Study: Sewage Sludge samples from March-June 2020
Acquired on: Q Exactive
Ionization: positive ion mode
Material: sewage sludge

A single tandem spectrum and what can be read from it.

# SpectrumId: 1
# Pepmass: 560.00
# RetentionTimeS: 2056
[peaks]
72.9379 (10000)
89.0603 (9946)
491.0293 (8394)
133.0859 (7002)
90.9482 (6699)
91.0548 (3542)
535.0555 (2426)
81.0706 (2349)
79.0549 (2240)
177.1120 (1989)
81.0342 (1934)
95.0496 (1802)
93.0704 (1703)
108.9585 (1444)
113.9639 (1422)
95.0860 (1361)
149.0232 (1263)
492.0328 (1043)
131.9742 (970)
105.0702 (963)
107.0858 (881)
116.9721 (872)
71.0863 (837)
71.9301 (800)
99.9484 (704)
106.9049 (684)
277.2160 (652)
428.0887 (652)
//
By mass alone: 107.0858 C8H11+, 105.0702 C8H9+, 95.0860 C7H11+, 95.0496 C6H7O+, 93.0704 C7H9+, 91.0548 C7H7+, 89.0603 C4H9O2+, 81.0706 C6H9+, 81.0342 C5H5O+, 79.0549 C6H7+, 71.0863 C5H11+. Often a marker: 91.0548 (benzyl or tropylium), 89.0603 (polyethylene glycol unit); isomers are possible.
